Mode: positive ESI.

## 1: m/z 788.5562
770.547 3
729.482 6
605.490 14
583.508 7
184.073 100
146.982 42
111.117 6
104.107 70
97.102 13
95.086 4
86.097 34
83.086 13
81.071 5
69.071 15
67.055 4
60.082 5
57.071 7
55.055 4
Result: Best ion formula, uncertain: C44H80NNaO7P+. Elutes at 21.6 min.
Peak formulas, by exact mass: 55.055: C4H7+; 57.071: C4H9+; 60.082: C3H10N+; 67.055: C5H7+; 69.071: C5H9+; 81.071: C6H9+; 83.086: C6H11+; 86.097: C5H12N+; 95.086: C7H11+; 97.102: C7H13+; 104.107: C5H14NO+; 111.117: C8H15+; 146.982: C2H5NaO4P+; 583.508: C37H68NaO3+

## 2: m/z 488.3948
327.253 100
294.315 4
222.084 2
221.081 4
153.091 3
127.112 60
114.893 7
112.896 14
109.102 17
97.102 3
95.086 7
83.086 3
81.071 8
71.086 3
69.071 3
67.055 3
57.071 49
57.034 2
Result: Best ion formula, uncertain: C27H54NO6+. Elutes at 21.2 min.
Peak formulas, by exact mass: 57.071: C4H9+; 81.071: C6H9+; 95.086: C7H11+; 109.102: C8H13+; 127.112: C8H15O+

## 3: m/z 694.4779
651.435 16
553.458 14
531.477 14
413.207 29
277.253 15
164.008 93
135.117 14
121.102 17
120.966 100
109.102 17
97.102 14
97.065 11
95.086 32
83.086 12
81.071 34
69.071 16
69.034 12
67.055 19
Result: Best ion formula, uncertain: C37H70NNaO7P+. Likely class: Glycerophospholipids. Elutes at 21.7 min.
Peak formulas, by exact mass: 67.055: C5H7+; 69.034: C4H5O+; 69.071: C5H9+; 81.071: C6H9+; 83.086: C6H11+; 95.086: C7H11+; 97.065: C6H9O+; 97.102: C7H13+; 109.102: C8H13+; 121.102: C9H13+; 135.117: C10H15+; 164.008: C2H8NNaO4P+; 277.253: C19H33O+; 413.207: C19H35NaO6P+; 531.477: C33H64NaO3+ (C4H6NO4P lost)

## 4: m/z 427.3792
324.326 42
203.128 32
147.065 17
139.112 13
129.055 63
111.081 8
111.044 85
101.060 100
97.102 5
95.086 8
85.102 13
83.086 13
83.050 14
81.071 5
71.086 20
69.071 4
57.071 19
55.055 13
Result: C26H51O4+; most likely C26H50O4 as [M+H]+. No structure assigned. Elutes at 21.8 min.
Peak formulas, by exact mass: 55.055: C4H7+; 57.071: C4H9+; 69.071: C5H9+; 71.086: C5H11+; 81.071: C6H9+; 83.050: C5H7O+; 83.086: C6H11+; 85.102: C6H13+; 95.086: C7H11+; 97.102: C7H13+; 101.060: C5H9O2+; 111.044: C6H7O2+; 111.081: C7H11O+; 129.055: C6H9O3+; 139.112: C9H15O+; 147.065: C6H11O4+; 203.128: C10H19O4+
Chance of each structure for C26H50O4 [M+H]+: 0.14 bis(8-methylnonyl) hexanedioate, CC(C)CCCCCCCOC(=O)CCCCC(=O)OCCCCCCCC(C)C; 0.13 6-icosoxy-6-oxohexanoic acid, CCCCCCCCCCCCCCCCCCCCOC(=O)CCCCC(=O)O; 0.08 didecyl hexanedioate, CCCCCCCCCCOC(=O)CCCCC(=O)OCCCCCCCCCC; 0.04 Dioctyl sebacate, CCCCCCCCOC(=O)CCCCCCCCC(=O)OCCCCCCCC; 0.61 not listed

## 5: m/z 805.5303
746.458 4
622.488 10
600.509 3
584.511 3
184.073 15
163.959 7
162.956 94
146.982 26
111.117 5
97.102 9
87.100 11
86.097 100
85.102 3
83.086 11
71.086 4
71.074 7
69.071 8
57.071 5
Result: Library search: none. No confident formula. By mass alone: 111.117 C8H15+, 97.102 C7H13+, 86.097 C5H12N+, 83.086 C6H11+, 69.071 C5H9+. Elutes at 21.6 min.

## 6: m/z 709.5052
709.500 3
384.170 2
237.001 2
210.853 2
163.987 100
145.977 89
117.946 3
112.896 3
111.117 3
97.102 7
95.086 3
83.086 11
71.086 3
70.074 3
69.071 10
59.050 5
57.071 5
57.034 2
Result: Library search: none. No confident formula. By mass alone: 97.102 C7H13+, 83.086 C6H11+, 69.071 C5H9+. Elutes at 21.8 min.

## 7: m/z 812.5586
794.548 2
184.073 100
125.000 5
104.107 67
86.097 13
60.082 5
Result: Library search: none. No confident formula. By mass alone: 104.107 C5H14NO+, 86.097 C5H12N+. Possible markers: 104.107 (choline). Elutes at 21.2 min.

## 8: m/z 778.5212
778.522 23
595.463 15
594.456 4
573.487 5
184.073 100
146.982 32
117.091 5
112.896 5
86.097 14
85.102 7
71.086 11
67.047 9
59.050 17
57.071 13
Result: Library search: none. No confident formula. By mass alone: 86.097 C5H12N+, 85.102 C6H13+, 71.086 C5H11+. Elutes at 20.9 min.

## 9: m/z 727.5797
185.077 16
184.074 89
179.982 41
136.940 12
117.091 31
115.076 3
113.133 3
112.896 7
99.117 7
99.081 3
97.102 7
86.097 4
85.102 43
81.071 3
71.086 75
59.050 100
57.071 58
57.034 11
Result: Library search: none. No confident formula. By mass alone: 117.091 C6H13O2+, 99.117 C7H15+, 97.102 C7H13+, 85.102 C6H13+, 71.086 C5H11+. Elutes at 21.0 min.

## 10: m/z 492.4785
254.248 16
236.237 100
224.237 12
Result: Tentatively the lipid Cer 32:1;O2 (C32H63NO3, [M+H-H2O]+). Elutes at 21.7 min.
Peak formulas, by exact mass: 224.237: C15H30N+; 236.237: C16H30N+; 254.248: C16H32NO+

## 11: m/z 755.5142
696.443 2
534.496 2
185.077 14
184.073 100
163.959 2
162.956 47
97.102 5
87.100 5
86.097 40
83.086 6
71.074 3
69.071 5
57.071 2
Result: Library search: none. No confident formula. By mass alone: 86.097 C5H12N+, 83.086 C6H11+. Elutes at 21.3 min.

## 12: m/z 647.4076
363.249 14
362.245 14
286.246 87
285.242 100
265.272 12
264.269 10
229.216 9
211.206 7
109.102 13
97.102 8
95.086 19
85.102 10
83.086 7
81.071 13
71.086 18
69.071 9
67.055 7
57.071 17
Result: Composition C39H60KO5+; not identified further. This ion alone may not settle the call. Elutes at 21.4 min.

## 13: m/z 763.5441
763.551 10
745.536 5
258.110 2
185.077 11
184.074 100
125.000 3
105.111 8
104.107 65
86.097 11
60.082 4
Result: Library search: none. No confident formula. By mass alone: 104.107 C5H14NO+, 86.097 C5H12N+. Possible markers: 104.107 (choline). Elutes at 21.1 min.

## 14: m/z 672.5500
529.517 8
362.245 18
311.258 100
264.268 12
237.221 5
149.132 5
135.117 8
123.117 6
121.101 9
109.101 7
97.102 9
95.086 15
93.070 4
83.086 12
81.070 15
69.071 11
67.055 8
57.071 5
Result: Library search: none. No confident formula. By mass alone: 135.117 C10H15+, 123.117 C9H15+, 121.101 C9H13+, 109.101 C8H13+, 97.102 C7H13+, 95.086 C7H11+, 83.086 C6H11+, 81.070 C6H9+, 69.071 C5H9+, 67.055 C5H7+. Elutes at 21.7 min.

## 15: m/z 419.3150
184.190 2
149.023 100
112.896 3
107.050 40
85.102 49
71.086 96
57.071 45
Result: C26H43O4+; most likely C26H42O4 as [M+H]+. No structure assigned. Likely class: Benzene and substituted derivatives. Elutes at 21.1 min.
Peak formulas, by exact mass: 57.071: C4H9+; 71.086: C5H11+; 85.102: C6H13+; 107.050: C7H7O+; 149.023: C8H5O3+
Chance of each structure for C26H42O4 [M+H]+: 0.30 Diisononyl phthalate, CC(C)CCCCCCOC(=O)c1ccccc1C(=O)OCCCCCCC(C)C; 0.08 2-O-pentadecyl 1-O-propyl benzene-1,2-dicarboxylate, CCCCCCCCCCCCCCCOC(=O)c1ccccc1C(=O)OCCC; 0.05 Bis(3,5,5-trimethylhexyl) phthalate, CC(CCOC(=O)c1ccccc1C(=O)OCCC(C)CC(C)(C)C)CC(C)(C)C; 0.04 Dinonyl phthalate, CCCCCCCCCOC(=O)c1ccccc1C(=O)OCCCCCCCCC; 0.53 not listed

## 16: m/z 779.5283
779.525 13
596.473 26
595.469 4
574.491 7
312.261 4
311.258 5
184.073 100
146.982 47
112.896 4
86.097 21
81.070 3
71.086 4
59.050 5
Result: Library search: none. No confident formula. By mass alone: 86.097 C5H12N+, 59.050 C3H7O+. Elutes at 21.2 min.

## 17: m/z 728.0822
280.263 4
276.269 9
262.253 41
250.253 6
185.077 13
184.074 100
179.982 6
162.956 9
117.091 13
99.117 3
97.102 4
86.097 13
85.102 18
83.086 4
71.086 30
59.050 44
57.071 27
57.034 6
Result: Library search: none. No confident formula. By mass alone: 117.091 C6H13O2+, 86.097 C5H12N+, 85.102 C6H13+, 71.086 C5H11+. Elutes at 21.1 min.

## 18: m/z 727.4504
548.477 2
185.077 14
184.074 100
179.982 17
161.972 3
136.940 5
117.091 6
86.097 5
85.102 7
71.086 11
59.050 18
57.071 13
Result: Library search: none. No confident formula. By mass alone: 117.091 C6H13O2+, 86.097 C5H12N+, 85.102 C6H13+, 71.086 C5H11+. Elutes at 21.0 min.

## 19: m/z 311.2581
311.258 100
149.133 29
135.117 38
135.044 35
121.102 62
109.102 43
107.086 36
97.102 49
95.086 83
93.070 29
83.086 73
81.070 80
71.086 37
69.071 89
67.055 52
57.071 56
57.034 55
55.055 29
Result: C19H35O3+; most likely C19H36O4 as [M+H-H2O]+. No structure assigned. Elutes at 20.9 min.
Peak formulas, by exact mass: 55.055: C4H7+; 57.034: C3H5O+; 57.071: C4H9+; 67.055: C5H7+; 69.071: C5H9+; 71.086: C5H11+; 81.070: C6H9+; 83.086: C6H11+; 93.070: C7H9+; 95.086: C7H11+; 97.102: C7H13+; 107.086: C8H11+; 109.102: C8H13+; 121.102: C9H13+ (C10H22O3 lost); 135.117: C10H15+ (C9H20O3 lost); 149.133: C11H17+ (C8H18O3 lost); 311.258: precursor

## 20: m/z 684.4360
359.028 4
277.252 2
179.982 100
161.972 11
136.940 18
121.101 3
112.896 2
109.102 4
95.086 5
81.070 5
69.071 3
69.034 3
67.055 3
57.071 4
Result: Tentatively the lipid PE O-30:2 (C35H68NO7P, [M+K]+). This ion alone may not settle the call. Elutes at 21.3 min.
Peak formulas, by exact mass: 81.070: C6H9+; 95.086: C7H11+; 161.972: C2H6KNO3P+; 179.982: C2H8KNO4P+

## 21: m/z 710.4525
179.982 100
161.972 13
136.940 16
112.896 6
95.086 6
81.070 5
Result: Likely the lipid PE O-32:3 (C37H70NO7P, [M+K]+). This ion alone may not settle the call. Elutes at 21.6 min.
Peak formulas, by exact mass: 81.070: C6H9+; 95.086: C7H11+; 161.972: C2H6KNO3P+; 179.982: C2H8KNO4P+

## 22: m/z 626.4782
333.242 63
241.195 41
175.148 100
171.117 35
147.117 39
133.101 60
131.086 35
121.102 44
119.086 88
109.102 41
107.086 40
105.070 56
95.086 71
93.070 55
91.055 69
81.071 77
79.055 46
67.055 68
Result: C39H64NO5+; most likely C39H60O5 as [M+NH4]+. No structure assigned. Elutes at 21.4 min.
Peak formulas, by exact mass: 67.055: C5H7+; 79.055: C6H7+; 81.071: C6H9+; 91.055: C7H7+; 93.070: C7H9+; 95.086: C7H11+; 105.070: C8H9+; 107.086: C8H11+; 109.102: C8H13+; 119.086: C9H11+; 121.102: C9H13+; 131.086: C10H11+; 133.101: C10H13+; 147.117: C11H15+; 171.117: C13H15+; 175.148: C13H19+; 241.195: C18H25+

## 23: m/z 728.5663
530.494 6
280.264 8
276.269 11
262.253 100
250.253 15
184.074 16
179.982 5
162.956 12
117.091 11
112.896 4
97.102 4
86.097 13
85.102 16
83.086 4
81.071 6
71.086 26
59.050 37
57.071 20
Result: Tentatively the lipid HexCer 35:2;O3 (C41H77NO9, [M+H]+). Elutes at 21.0 min.
Peak formulas, by exact mass: 57.071: C4H9+; 59.050: C3H7O+; 71.086: C5H11+; 81.071: C6H9+; 83.086: C6H11+; 85.102: C6H13+; 86.097: C5H12N+; 117.091: C6H13O2+; 184.074: C9H12O4+•; 250.253: C17H32N+; 262.253: C18H32N+; 276.269: C19H34N+; 530.494: C35H64NO2+ (C6H14O7 lost)

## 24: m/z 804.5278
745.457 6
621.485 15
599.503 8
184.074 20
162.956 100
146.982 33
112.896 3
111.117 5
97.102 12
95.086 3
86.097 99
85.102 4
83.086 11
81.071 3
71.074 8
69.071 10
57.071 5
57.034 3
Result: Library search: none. No confident formula. By mass alone: 97.102 C7H13+, 86.097 C5H12N+, 83.086 C6H11+, 69.071 C5H9+. Elutes at 21.6 min.

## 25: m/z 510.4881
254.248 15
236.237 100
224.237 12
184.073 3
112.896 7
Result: Likely the lipid Cer 32:1;O2 (C32H63NO3, [M+H]+). Elutes at 21.6 min.
Peak formulas, by exact mass: 224.237: C15H30N+; 236.237: C16H30N+; 254.248: C16H32NO+

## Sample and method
Species named by the depositors: Bathymodiolus antarcticus|1684310
MS platform: Q Exactive
Preparation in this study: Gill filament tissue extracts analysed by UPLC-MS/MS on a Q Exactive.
Material: gill filament
Project: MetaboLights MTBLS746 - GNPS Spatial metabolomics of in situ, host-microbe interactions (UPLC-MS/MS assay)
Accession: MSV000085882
